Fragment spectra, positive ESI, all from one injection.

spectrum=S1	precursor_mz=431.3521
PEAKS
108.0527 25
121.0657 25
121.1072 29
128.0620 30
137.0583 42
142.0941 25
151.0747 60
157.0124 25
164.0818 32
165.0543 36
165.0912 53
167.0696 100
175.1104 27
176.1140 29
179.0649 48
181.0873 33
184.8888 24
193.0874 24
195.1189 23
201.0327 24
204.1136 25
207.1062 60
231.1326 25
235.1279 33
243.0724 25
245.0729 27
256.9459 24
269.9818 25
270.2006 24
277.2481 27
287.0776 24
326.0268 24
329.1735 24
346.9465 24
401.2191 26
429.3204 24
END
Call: Tentative composition C28H47O3+. Eluted at 1150 s.

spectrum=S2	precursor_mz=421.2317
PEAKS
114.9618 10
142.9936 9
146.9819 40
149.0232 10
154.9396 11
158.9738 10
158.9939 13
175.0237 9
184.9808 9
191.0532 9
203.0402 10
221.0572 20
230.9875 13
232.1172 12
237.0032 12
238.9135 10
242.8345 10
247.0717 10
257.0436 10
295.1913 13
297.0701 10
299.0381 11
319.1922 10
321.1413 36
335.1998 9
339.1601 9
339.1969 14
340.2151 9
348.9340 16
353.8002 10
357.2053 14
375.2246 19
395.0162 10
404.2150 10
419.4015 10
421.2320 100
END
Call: Tentatively Tri(butoxyethyl)phosphate, CCCCOCCOP(=O)(OCCOCCCC)OCCOCCCC (C18H39O7P, [M+Na]+). Eluted at 848 s.

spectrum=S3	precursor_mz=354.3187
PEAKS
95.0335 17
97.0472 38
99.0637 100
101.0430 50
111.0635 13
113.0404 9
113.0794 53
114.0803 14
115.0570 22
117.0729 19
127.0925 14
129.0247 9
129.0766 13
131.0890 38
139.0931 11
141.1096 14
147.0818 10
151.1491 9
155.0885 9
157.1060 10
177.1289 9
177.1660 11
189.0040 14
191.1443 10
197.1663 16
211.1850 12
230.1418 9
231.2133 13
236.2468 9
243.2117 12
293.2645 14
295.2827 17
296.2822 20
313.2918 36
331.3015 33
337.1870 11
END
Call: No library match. Formula: undetermined. By mass alone: 151.1491 C11H19+, 95.0335 C3H3N4+. Eluted at 208 s.

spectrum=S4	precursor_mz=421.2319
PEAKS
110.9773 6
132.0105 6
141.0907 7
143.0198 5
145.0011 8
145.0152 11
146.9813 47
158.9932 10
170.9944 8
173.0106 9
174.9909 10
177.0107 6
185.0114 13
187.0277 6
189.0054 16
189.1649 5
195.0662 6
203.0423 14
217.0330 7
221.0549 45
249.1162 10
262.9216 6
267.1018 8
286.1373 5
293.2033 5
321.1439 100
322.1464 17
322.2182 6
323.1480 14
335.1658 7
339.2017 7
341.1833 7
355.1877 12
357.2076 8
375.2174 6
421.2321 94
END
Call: Tentatively Tri(butoxyethyl)phosphate, CCCCOCCOP(=O)(OCCOCCCC)OCCOCCCC (C18H39O7P, [M+Na]+). Likely class: Organic phosphoric acids and derivatives. Eluted at 631 s.
Peak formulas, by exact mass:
- 141.0907 C8H13O2+
- 145.0011 C3H7NaO3P+
- 146.9813 C2H5NaO4P+
- 189.1649 C14H21+
- 203.0423 C6H13NaO4P+
- 267.1018 C10H20O6P+
- 321.1439 C12H27NaO6P+
- 355.1877 C15H32O7P+ (C3H7Na lost)
- 357.2076 C15H34O7P+ (C3H5Na lost)
- 421.2321 precursor
Structure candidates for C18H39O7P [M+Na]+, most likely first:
- Tri(butoxyethyl)phosphate, CCCCOCCOP(=O)(OCCOCCCC)OCCOCCCC, p=0.68
- something else, p=0.32

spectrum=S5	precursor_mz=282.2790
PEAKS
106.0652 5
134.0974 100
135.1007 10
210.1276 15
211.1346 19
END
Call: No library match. Candidate ion formulas, none certain: C18H36NO+ (40% of fragment height). Eluted at 181 s.

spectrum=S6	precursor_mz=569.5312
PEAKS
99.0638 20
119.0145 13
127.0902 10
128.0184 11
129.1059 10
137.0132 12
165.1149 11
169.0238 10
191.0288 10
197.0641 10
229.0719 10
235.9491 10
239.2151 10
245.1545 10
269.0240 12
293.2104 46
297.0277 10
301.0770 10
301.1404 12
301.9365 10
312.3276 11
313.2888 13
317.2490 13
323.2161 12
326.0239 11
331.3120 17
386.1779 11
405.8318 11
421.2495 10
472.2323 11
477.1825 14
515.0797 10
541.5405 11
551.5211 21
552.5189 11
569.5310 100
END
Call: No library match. Formula: undetermined. Precursor loses H2O to 551.5211, CO to 541.5405. Eluted at 390 s.

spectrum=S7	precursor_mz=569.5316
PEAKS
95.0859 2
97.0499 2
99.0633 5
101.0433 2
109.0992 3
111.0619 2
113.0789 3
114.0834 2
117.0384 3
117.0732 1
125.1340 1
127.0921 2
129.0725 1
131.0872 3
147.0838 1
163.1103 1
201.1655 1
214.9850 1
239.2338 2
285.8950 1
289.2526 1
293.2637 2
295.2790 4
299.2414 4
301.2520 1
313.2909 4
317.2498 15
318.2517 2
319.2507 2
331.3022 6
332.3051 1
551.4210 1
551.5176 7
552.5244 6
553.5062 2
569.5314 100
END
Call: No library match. Candidate ion formulas, none certain: C39H69O2+ (48% of fragment height); C36H73O2S+ (58% of fragment height). If right, neutral C39H68O2, [M+H]+. If C39H69O2+: assigned ions: 551.5176 C39H67O+, 331.3022 C23H39O+, 317.2498 C21H33O2+, 313.2909 C23H37+, 301.2520 C21H33O+, 289.2526 C20H33O+, 201.1655 C15H21+, 163.1103 C11H15O+, 131.0872 C10H11+, 125.1340 C9H17+, 95.0859 C7H11+. Precursor loses H2O to 551.5176. Eluted at 192 s.

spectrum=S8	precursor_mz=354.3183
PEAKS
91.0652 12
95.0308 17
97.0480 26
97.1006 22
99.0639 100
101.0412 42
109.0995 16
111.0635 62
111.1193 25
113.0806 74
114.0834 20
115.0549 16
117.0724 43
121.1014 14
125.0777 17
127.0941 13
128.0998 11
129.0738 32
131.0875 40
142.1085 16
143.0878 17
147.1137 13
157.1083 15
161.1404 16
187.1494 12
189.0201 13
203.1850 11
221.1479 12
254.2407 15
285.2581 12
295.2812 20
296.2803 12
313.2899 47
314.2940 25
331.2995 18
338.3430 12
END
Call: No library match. Formula: undetermined. By mass alone: 161.1404 C6H17N4O+, 113.0806 C4H9N4+, 97.1006 C7H13+. Eluted at 408 s.

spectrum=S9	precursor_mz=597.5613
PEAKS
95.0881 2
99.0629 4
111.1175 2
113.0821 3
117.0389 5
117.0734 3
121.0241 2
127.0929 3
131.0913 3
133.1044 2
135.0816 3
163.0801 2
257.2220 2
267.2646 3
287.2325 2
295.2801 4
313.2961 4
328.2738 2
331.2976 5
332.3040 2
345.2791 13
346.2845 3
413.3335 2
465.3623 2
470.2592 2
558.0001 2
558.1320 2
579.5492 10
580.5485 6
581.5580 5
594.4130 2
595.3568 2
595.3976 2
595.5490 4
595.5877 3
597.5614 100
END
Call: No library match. Candidate ion formulas, none certain: C36H73N2O4+ (42% of fragment height). Precursor loses H2O to 579.5492. By mass alone: 111.1175 C8H15+. Eluted at 412 s.

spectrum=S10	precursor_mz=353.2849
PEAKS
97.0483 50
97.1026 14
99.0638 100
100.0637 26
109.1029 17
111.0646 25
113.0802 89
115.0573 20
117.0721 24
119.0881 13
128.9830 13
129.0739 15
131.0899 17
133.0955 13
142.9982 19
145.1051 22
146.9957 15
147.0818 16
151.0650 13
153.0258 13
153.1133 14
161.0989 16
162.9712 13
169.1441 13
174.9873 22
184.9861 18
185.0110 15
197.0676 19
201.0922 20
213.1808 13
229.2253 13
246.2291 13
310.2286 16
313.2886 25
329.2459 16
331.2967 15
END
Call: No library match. Formula: undetermined. By mass alone: 133.0955 C5H13N2O2+, 109.1029 C8H13+, 97.1026 C7H13+. Eluted at 192 s.

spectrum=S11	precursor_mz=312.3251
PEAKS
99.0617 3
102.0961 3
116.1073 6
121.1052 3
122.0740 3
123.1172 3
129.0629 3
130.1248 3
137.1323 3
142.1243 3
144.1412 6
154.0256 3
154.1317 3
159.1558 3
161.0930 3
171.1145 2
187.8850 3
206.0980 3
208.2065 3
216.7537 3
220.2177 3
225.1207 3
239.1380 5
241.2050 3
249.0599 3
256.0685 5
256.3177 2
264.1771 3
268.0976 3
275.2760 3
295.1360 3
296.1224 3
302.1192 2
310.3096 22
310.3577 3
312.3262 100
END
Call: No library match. Candidate ion formulas, none certain: C20H42NO+ (27% of fragment height). By mass alone: 142.1243 C8H16NO+. Eluted at 409 s.

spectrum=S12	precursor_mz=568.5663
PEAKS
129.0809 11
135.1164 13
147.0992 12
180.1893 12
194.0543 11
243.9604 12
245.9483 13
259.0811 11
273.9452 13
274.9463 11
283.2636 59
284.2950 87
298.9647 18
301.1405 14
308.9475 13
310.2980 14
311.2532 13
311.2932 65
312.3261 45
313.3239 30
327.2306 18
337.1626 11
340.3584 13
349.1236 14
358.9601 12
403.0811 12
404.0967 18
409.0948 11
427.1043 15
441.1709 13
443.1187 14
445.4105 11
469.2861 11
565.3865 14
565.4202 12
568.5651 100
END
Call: Tentative composition C36H74NO3+. Much of the strong signal is not assigned to this ion. Eluted at 890 s.

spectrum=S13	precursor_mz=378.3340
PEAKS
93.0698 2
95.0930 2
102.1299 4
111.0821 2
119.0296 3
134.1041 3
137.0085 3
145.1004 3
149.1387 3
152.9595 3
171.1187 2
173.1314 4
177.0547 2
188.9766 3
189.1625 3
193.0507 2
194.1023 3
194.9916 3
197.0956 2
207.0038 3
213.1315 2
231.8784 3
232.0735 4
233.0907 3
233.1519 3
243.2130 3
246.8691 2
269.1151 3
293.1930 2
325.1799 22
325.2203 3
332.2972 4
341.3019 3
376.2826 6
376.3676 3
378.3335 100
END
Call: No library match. Formula: undetermined. By mass alone: 149.1387 C5H17N4O+, 111.0821 C7H11O+. Eluted at 176 s.

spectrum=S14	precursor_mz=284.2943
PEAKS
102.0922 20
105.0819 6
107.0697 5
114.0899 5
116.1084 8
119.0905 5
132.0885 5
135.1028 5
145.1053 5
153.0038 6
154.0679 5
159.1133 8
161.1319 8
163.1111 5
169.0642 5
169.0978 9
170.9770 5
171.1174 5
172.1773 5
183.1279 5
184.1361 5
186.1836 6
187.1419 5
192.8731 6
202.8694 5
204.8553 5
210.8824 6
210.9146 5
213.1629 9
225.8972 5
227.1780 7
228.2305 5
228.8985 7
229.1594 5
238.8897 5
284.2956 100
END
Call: Tentative composition C18H38NO+. Eluted at 206 s.

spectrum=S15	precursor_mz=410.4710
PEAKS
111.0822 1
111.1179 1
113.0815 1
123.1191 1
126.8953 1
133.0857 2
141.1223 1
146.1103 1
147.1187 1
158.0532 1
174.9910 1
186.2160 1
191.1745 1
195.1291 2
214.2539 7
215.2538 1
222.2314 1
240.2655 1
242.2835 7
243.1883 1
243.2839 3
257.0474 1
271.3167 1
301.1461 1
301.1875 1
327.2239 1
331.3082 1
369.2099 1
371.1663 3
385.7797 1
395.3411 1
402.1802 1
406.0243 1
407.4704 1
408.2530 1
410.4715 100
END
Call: Tentative composition C28H60N+. Eluted at 181 s.

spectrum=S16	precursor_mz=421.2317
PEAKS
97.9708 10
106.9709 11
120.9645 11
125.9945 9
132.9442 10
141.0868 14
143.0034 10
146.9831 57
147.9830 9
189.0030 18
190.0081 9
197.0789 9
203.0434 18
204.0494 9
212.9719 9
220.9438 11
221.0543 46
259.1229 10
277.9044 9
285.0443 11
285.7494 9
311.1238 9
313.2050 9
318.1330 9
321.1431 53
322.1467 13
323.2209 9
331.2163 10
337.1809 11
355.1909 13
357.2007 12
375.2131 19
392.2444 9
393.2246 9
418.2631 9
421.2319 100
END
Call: Tentatively Tri(butoxyethyl)phosphate, CCCCOCCOP(=O)(OCCOCCCC)OCCOCCCC (C18H39O7P, [M+Na]+). Eluted at 610 s.

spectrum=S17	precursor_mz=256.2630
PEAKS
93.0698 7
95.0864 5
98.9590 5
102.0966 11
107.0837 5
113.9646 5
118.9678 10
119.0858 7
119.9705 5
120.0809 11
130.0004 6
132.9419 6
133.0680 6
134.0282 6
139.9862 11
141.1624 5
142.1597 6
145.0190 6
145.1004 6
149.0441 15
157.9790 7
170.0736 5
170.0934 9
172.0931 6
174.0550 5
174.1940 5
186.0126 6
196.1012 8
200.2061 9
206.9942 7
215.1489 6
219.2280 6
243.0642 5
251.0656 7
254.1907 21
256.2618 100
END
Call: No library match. Formula: undetermined. By mass alone: 142.1597 C9H20N+, 141.1624 C10H21+. Eluted at 178 s.

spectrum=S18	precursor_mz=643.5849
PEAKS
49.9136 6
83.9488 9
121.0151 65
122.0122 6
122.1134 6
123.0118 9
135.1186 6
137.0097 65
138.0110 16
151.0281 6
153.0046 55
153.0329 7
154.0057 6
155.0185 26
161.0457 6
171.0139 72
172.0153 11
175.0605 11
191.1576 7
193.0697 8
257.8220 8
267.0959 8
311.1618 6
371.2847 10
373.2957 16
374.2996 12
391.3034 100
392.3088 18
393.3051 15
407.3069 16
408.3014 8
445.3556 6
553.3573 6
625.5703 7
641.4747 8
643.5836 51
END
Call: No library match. Formula: undetermined. By mass alone: 135.1186 C10H15+. Eluted at 414 s.

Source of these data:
Sample origin: Homo sapiens
Acquired on: maXis
Study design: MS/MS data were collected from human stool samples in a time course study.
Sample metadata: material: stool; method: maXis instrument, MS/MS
Data set: Human Stool Study from Human Stool
